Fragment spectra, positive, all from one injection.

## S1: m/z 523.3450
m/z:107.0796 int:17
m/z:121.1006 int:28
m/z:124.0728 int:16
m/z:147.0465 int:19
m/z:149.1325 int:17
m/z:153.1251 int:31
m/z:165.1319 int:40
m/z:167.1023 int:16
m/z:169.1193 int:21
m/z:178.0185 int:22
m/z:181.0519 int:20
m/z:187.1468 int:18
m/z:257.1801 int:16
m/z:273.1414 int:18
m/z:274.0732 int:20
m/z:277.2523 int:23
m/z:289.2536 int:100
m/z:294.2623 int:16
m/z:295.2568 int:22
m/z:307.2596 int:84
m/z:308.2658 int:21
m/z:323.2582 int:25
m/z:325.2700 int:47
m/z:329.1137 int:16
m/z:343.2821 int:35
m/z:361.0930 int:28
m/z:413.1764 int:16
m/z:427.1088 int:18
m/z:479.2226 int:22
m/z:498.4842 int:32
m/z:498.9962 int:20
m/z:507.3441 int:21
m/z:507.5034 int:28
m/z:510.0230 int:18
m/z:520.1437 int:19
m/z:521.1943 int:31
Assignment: Precursor loses C6H12O6 to 343.2821. Low-mass fragments fit 149.1325 C11H17+. Formula: undetermined. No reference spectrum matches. RT 3.4 min.

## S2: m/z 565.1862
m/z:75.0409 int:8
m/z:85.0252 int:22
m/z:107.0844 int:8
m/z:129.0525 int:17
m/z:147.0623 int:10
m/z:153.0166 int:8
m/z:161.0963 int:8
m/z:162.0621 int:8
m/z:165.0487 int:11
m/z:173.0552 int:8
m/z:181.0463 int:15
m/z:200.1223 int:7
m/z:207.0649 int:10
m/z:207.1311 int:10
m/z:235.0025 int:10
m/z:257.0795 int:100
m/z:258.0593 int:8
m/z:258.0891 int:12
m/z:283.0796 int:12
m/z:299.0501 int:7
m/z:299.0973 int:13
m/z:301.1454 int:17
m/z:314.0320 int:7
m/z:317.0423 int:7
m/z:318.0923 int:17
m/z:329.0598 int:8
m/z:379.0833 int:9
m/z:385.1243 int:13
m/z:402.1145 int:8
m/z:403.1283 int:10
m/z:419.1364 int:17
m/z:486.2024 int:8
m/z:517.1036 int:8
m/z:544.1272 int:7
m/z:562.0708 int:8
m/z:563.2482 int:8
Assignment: Ion C27H33O13+, likely [M+H]+ of C27H32O13; structure open. Likely class: Flavonoids. This scan alone may not settle the call. Estimated probability 0.88. RT 3.4 min.
Candidates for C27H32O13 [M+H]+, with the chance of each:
  Pinocembrin 7-rhamnosylglucoside, CC1OC(OC2C(Oc3cc(O)c4c(c3)OC(c3ccccc3)CC4=O)OC(CO)C(O)C2O)C(O)C(O)C1O (9%)
  CC1OC(OCC2OC(Oc3cc(O)c4c(c3)OC(c3ccccc3)CC4=O)C(O)C(O)C2O)C(O)C(O)C1O (6%)
  not listed (85%)
Peaks:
  107.0844: C8H11+
  161.0963: C11H13O+
  207.0649: C11H11O4+
  257.0795: C15H13O4+
  283.0796: C13H15O7+
  299.0973: C10H19O10+
  301.1454: C18H21O4+
  379.0833: C14H19O12+
  385.1243: C21H21O7+
  419.1364: C21H23O9+

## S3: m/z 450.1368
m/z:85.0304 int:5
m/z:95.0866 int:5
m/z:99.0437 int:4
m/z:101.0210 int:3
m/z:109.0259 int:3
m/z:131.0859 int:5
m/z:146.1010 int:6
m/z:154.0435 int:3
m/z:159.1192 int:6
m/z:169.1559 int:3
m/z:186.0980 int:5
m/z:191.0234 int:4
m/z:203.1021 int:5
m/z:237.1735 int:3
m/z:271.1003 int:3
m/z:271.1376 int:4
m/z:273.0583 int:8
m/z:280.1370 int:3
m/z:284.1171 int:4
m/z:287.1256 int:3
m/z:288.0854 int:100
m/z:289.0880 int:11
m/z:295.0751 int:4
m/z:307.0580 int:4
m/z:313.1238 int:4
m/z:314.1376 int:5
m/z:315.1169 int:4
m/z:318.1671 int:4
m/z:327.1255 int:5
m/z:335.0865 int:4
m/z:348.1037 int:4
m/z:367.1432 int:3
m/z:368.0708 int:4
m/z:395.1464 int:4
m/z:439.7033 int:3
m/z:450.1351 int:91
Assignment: Tentative composition C21H24NO10+. This scan alone may not settle the call. Estimated probability 0.67. RT 3.4 min.
Peaks:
  95.0866: C7H11+
  131.0859: C10H11+
  273.0583: C11H13O8+
  288.0854: C15H14NO5+
  314.1376: C18H20NO4+
  450.1351: C21H24NO10+ precursor

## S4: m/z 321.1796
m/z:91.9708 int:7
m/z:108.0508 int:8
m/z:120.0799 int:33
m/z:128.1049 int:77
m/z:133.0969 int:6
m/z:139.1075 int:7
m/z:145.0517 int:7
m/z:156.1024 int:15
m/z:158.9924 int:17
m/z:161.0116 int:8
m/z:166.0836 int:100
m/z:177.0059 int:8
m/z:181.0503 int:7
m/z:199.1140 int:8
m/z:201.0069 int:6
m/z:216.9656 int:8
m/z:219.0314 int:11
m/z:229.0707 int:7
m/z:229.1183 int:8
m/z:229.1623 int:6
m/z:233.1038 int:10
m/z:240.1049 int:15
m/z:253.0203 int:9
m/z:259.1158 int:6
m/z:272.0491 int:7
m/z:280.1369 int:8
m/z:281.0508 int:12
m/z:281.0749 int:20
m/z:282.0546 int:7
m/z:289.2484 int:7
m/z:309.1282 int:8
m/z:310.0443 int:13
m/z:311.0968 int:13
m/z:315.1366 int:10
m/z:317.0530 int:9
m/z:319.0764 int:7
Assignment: Tentative composition C17H25N2O4+. This scan alone may not settle the call. Much of the strong signal is not assigned to this ion. RT 3.4 min.

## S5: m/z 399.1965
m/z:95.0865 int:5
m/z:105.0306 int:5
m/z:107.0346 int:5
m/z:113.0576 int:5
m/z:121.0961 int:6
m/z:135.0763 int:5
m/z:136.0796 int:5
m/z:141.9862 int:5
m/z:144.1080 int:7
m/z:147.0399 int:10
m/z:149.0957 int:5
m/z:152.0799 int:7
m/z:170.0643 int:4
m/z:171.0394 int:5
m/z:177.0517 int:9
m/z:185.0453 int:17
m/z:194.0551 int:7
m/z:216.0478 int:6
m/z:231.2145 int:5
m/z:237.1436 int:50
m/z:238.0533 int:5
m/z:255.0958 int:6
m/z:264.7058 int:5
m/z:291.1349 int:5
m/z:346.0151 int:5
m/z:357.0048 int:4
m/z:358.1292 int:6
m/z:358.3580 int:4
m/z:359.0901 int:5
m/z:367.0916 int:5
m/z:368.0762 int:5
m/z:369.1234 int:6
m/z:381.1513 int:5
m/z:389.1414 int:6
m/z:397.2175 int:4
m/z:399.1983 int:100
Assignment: Tentative composition C18H32NaO8+. This scan alone may not settle the call. RT 3.4 min.

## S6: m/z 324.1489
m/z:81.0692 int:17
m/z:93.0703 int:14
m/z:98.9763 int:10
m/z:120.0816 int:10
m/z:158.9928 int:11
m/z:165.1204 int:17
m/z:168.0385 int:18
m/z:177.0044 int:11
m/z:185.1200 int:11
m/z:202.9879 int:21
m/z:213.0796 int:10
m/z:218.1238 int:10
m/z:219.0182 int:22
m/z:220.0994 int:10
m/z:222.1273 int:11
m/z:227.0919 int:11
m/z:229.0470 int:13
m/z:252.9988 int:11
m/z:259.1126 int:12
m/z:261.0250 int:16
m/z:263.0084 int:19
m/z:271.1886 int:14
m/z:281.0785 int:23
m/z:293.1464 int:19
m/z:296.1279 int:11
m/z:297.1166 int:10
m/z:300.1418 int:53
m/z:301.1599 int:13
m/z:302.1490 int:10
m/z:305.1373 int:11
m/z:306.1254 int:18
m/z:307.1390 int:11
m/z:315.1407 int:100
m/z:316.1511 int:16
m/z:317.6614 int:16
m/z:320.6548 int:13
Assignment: Low-mass fragments fit 120.0816 C8H10N+, 93.0703 C7H9+. Formula: undetermined. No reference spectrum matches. RT 3.5 min.

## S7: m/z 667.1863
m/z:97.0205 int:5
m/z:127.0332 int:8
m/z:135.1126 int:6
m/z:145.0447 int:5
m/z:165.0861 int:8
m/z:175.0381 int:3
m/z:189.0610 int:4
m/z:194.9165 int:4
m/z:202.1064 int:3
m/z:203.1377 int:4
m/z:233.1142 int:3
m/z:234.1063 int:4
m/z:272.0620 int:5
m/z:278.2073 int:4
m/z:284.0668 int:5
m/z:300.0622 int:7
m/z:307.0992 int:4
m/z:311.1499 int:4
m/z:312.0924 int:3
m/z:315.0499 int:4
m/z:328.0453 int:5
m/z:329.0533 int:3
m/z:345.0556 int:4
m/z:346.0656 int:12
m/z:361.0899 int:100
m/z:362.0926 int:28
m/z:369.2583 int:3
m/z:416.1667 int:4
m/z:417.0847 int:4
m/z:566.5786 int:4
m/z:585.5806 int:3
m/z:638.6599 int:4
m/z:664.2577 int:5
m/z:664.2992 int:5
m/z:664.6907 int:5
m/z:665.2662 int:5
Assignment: Ion C30H35O17+, likely [M+H]+ of C30H34O17; structure open. Estimated probability 0.76. RT 3.6 min.
Candidates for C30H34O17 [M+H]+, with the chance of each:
  Sudachiin C, COc1cc(-c2cc(=O)c3c(O)c(OC)c(OC4OC(COC(=O)CC(C)(O)COC=O)C(O)C(O)C4O)c(OC)c3o2)ccc1O (7%)
  Sudachiin B, COc1cc(-c2cc(=O)c3c(O)c(OC)c(O)c(OC)c3o2)ccc1OC1OC(COC(=O)CC(C)(O)COC=O)C(O)C(O)C1O (4%)
  not listed (89%)
Peaks:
  307.0992: C12H19O9+
  311.1499: C16H23O6+
  315.0499: C16H11O7+
  361.0899: C18H17O8+

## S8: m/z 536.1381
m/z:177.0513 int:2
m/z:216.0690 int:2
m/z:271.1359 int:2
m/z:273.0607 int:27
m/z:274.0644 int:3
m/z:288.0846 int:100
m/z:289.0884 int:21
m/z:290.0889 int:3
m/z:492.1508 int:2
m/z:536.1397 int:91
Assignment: Composition C24H26NO13+; not identified further. This scan alone may not settle the call. Estimated probability 0.92. RT 3.6 min.
Peaks:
  273.0607: C11H13O8+
  288.0846: C15H14NO5+
  536.1397: C24H26NO13+ precursor

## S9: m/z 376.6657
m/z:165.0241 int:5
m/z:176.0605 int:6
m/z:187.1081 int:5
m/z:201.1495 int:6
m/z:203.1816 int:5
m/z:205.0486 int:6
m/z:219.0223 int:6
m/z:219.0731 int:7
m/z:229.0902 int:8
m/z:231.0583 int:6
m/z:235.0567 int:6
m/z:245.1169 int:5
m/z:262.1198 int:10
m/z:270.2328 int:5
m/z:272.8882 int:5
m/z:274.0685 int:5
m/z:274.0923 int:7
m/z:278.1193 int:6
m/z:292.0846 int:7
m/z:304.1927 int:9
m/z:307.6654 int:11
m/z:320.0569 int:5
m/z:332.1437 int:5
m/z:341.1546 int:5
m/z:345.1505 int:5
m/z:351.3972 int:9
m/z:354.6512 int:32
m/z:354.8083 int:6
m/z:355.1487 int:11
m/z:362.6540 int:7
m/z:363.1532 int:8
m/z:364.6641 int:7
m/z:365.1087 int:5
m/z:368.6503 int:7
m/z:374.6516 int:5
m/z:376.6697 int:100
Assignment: Reads as inorganic or metal-containing ion. This scan alone may not settle the call. Estimated probability 0.71. RT 3.6 min.

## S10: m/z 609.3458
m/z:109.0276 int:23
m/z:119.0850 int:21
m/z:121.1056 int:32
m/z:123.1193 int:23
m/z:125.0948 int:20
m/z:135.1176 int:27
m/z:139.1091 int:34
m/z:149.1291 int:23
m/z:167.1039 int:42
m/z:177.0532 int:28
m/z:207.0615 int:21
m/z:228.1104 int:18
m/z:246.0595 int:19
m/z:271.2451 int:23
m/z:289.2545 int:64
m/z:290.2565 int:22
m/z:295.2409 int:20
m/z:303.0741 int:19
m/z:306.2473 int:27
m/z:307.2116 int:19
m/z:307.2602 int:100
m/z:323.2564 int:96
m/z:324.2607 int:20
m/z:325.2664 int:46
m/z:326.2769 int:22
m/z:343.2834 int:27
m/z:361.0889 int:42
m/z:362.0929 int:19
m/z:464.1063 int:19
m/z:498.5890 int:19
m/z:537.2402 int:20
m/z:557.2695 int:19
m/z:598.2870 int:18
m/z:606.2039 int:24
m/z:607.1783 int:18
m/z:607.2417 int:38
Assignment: Tentative composition C29H53O13+. This ion alone may not settle the call. Much of the strong signal is not assigned to this ion. RT 3.6 min.

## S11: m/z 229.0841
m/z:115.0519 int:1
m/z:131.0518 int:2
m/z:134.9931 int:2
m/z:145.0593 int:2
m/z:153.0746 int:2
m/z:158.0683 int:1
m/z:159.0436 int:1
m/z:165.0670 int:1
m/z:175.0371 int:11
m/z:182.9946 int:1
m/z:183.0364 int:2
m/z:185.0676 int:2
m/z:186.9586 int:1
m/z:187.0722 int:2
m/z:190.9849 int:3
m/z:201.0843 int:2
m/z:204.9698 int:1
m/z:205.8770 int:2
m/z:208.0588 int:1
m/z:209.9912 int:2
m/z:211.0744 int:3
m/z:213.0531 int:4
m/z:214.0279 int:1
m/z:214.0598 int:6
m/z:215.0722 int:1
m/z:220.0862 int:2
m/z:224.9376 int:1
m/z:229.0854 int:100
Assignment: Composition C14H13O3+; not identified further. This scan alone may not settle the call. RT 3.6 min.

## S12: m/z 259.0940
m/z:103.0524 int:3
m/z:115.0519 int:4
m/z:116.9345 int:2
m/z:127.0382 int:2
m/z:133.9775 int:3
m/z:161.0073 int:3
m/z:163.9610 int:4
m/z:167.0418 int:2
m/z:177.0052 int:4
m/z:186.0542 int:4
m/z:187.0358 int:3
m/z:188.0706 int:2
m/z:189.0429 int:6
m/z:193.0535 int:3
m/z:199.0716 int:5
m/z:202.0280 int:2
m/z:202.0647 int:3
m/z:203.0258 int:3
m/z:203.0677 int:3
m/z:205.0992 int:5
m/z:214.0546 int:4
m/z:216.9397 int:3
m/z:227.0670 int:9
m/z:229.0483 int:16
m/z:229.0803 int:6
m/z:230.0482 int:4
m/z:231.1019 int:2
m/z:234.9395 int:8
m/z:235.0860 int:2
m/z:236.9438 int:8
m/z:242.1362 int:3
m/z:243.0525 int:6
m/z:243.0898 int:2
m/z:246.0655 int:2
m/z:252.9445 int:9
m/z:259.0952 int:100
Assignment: Tentative composition C13H16NaO4+. RT 3.7 min.

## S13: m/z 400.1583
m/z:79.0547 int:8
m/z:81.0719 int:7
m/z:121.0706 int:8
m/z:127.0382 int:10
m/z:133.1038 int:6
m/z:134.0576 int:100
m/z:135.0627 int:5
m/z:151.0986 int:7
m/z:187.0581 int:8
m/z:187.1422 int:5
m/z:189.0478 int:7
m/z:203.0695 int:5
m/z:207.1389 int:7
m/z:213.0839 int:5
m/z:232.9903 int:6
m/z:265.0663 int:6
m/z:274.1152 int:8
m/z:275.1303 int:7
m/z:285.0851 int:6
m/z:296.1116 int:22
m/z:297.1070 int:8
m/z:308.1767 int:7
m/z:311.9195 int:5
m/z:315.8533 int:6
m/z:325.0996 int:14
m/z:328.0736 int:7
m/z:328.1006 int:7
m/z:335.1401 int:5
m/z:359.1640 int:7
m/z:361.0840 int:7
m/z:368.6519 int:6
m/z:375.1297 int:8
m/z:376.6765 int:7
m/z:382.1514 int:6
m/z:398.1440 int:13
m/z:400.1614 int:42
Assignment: Tentative composition C18H26NO9+. This scan alone may not settle the call. Estimated probability 0.81. RT 3.7 min.
Peaks:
  79.0547: C6H7+
  127.0382: C6H7O3+
  203.0695: C12H11O3+
  207.1389: C13H19O2+
  274.1152: C8H20NO9+
  296.1116: C14H18NO6+
  328.1006: C14H18NO8+ loss of C4H8O
  382.1514: C18H24NO8+ loss of H2O
  400.1614: C18H26NO9+ precursor

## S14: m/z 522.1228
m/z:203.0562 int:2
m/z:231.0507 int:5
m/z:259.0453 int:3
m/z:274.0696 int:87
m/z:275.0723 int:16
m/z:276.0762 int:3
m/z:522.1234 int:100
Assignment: Formula candidates: C23H24NO13+ 0.36; C16H29NO16P+ 0.30. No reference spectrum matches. RT 3.7 min.

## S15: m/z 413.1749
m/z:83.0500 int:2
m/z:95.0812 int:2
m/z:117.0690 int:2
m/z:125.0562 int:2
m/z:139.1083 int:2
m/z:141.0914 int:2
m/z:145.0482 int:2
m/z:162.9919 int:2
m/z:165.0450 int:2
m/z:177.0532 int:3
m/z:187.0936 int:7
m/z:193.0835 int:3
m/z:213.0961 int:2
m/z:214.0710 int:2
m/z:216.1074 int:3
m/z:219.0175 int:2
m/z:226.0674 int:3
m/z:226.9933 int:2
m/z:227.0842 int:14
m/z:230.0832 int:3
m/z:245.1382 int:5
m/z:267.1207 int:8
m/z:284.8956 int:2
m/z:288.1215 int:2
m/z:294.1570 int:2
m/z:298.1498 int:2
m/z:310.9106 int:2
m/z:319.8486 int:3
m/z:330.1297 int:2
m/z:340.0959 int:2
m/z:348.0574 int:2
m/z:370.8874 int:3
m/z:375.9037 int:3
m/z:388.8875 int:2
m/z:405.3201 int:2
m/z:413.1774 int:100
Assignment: Ion C18H30NaO9+, likely [M+Na]+ of C18H30O9; structure open. This scan alone may not settle the call. Estimated probability 0.83. RT 3.8 min.
Peaks:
  83.0500: C5H7O+
  117.0690: C9H9+
  125.0562: C5H10NaO2+
  139.1083: C7H16NaO+
  141.0914: C8H13O2+
  187.0936: C7H16NaO4+
  193.0835: C9H14NaO3+
  213.0961: C7H17O7+
  245.1382: C12H21O5+
  267.1207: C12H20NaO5+
  413.1774: C18H30NaO9+ precursor

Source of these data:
Organism or sample type: Citrus sinensis
Mass spectrometer: maXis 4G
Preparation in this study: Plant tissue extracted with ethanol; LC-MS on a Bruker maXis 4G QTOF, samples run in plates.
Strain: Valencia
Hlb disease rating: 5
Material: Roots
Genotype: rootstock: Swingle
Data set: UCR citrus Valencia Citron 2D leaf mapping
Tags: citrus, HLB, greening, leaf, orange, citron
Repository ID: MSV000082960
